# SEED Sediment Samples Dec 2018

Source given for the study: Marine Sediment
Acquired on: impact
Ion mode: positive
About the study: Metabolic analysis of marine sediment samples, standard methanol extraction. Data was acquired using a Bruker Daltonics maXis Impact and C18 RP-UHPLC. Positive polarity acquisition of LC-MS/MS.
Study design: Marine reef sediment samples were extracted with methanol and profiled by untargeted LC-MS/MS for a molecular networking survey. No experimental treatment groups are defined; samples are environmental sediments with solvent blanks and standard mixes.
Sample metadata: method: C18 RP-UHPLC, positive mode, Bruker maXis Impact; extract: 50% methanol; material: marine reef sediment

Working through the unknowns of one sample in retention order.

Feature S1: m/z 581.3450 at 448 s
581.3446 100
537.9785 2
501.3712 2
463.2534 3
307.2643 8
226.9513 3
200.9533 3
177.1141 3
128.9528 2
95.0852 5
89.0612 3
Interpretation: Tentative composition C33H50NaO7+. This scan alone may not settle the call.

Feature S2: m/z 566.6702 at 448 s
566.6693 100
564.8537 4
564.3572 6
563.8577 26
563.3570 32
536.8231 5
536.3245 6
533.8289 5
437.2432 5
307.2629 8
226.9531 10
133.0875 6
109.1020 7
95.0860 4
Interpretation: Likely inorganic or metal-containing ion. This scan alone may not settle the call.

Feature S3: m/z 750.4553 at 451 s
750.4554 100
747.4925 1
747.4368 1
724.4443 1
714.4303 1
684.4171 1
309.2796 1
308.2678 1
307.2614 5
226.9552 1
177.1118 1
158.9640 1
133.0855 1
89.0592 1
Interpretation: By mass alone: 133.0855 C6H13O3+, 89.0592 C4H9O2+. Commonly read as 133.0855 (polyethylene glycol unit), 89.0592 (polyethylene glycol unit), though other structures fit. No formula scored well. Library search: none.

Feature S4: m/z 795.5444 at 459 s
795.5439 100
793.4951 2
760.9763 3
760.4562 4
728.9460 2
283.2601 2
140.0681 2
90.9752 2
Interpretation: Tentative composition C39H80NaO14+. This ion alone may not settle the call.

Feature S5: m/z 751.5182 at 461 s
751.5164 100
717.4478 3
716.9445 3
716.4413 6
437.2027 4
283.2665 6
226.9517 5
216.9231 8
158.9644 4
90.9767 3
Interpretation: Tentative composition C37H76NaO13+. This ion alone may not settle the call.

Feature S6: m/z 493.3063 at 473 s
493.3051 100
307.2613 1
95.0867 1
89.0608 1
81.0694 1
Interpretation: Tentative composition C30H41N2O4+. This scan alone may not settle the call.

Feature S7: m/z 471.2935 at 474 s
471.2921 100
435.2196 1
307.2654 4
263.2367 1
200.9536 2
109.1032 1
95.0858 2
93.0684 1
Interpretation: Tentative composition C25H43O8+. This scan alone may not settle the call.

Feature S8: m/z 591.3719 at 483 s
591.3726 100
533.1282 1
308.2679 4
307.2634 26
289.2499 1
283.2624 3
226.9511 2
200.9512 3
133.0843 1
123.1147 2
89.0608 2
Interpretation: Candidate ion formulas, none certain: C28H56NaO11+ 0.44. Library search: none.

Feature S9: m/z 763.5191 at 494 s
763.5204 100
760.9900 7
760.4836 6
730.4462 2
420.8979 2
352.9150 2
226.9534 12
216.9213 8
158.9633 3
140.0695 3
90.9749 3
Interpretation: Tentative composition C38H76NaO13+. This scan alone may not settle the call.

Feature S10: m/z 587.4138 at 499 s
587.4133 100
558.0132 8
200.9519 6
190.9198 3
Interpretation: Composition C30H60NaO9+; not identified further. This ion alone may not settle the call.

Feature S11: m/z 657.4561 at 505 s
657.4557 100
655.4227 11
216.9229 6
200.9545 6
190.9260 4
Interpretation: Composition C34H66NaO10+; not identified further. This ion alone may not settle the call.

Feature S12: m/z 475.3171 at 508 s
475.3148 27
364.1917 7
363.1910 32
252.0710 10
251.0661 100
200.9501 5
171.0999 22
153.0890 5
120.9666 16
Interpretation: Ion C23H49NaO6P+, likely [M+Na]+ of C23H49O6P; structure open. Class: Organic phosphoric acids and derivatives.
Peaks:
153.0890 C7H14NaO2+
171.0999 C7H16NaO3+
251.0661 C7H17NaO6P+
363.1910 C15H33NaO6P+
475.3148 C23H49NaO6P+ (precursor)

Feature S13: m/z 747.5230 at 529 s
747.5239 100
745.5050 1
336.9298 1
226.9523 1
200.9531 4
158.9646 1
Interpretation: Tentative composition C38H76NaO12+. This scan alone may not settle the call.

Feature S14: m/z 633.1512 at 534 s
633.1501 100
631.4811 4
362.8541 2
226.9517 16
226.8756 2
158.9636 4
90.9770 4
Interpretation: Tentative composition C33H31Cl2N4O3S+. This scan alone may not settle the call.
Peaks:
158.9636 C6H3Cl2N+•
633.1501 C33H31Cl2N4O3S+ (precursor)
Structure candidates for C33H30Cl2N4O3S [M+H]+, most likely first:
Cc1cc(C)c(C2C(C#N)=C(N)N(c3ccc(Cl)c([N+](=O)[O-])c3)C3=C2C(=O)CC(C)(C)C3)cc1CSc1ccc(Cl)cc1, p=7%
Cc1cc(CSc2ccc(Cl)cc2)c(C)c(C2C(C#N)=C(N)N(c3cc([N+](=O)[O-])ccc3Cl)C3=C2C(=O)CC(C)(C)C3)c1, p=4%
Cc1cc(C)c(C2C(C#N)=C(N)N(c3cc([N+](=O)[O-])ccc3Cl)C3=C2C(=O)CC(C)(C)C3)cc1CSc1ccc(Cl)cc1, p=3%
Cc1cc(C)c(C2C(C#N)=C(N)N(c3ccc(Cl)cc3[N+](=O)[O-])C3=C2C(=O)CC(C)(C)C3)cc1CSc1ccc(Cl)cc1, p=3%
none of these, p=83%

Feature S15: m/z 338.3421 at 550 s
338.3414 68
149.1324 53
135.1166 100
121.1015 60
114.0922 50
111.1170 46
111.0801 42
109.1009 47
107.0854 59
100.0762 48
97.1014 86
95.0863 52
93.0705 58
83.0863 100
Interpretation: Ion C22H44NO+, likely [M+H]+ of C22H43NO; structure open.
Peaks:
83.0863 C6H11+
93.0705 C7H9+
95.0863 C7H11+
97.1014 C7H13+
100.0762 C5H10NO+
107.0854 C8H11+
109.1009 C8H13+
111.0801 C7H11O+
111.1170 C8H15+
121.1015 C9H13+
135.1166 C10H15+
149.1324 C11H17+
338.3414 C22H44NO+ (precursor)

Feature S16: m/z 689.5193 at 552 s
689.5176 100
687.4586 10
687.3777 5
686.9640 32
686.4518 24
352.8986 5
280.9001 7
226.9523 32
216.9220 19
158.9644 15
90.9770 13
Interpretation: Likely inorganic or metal-containing ion.

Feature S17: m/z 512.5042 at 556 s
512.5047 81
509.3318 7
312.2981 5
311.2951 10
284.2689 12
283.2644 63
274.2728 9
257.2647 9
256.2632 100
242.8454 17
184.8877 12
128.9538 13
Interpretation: Composition C32H66NO3+; not identified further. This scan alone may not settle the call.

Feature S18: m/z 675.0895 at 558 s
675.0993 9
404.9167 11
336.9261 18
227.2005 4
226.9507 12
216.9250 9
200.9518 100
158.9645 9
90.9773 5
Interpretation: Likely inorganic or metal-containing ion.

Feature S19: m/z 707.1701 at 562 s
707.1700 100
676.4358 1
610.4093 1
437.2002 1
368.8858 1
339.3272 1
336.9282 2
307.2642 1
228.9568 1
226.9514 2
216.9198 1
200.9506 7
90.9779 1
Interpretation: Likely siloxane background ion. This scan alone may not settle the call.

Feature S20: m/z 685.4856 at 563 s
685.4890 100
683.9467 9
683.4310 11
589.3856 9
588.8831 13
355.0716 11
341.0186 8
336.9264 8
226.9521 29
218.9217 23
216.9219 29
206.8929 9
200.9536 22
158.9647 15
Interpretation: Likely siloxane background ion. This scan alone may not settle the call.

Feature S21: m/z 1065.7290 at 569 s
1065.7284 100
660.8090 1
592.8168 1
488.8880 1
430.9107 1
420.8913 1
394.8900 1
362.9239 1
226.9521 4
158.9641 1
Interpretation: Tentative composition C56H105O18+. This ion alone may not settle the call.

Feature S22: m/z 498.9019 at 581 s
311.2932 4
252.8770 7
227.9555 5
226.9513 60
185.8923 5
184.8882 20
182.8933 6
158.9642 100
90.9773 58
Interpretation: Probably not a sample metabolite as such: salt cluster ion, C7H3O10F6Na6+.

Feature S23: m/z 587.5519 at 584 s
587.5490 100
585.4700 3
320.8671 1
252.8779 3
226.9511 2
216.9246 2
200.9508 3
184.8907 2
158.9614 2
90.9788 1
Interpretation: Likely inorganic or metal-containing ion.

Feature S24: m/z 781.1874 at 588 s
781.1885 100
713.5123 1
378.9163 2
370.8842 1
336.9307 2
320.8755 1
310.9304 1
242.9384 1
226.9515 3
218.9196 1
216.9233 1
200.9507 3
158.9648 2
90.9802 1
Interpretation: Likely siloxane background ion. This scan alone may not settle the call.

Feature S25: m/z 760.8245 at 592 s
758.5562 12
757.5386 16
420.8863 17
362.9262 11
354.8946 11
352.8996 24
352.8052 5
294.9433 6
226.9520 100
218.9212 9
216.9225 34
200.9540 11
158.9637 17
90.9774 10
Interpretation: Probably not a sample metabolite as such: salt cluster ion, C10H10O20ClNa12+.

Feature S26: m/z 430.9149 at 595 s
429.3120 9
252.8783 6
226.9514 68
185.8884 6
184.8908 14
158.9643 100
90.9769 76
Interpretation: Probably not a sample metabolite as such: salt cluster ion, C6H6O12Na7+.

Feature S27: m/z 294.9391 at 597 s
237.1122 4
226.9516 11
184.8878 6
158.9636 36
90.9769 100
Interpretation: Likely inorganic or metal-containing ion.

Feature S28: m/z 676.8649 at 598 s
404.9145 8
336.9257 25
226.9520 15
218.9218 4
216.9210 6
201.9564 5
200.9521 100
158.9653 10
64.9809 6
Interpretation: Likely inorganic or metal-containing ion.

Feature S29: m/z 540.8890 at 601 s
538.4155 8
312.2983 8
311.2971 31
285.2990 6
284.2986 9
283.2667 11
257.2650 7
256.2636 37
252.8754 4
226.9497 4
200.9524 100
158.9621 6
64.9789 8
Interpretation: Likely inorganic or metal-containing ion.
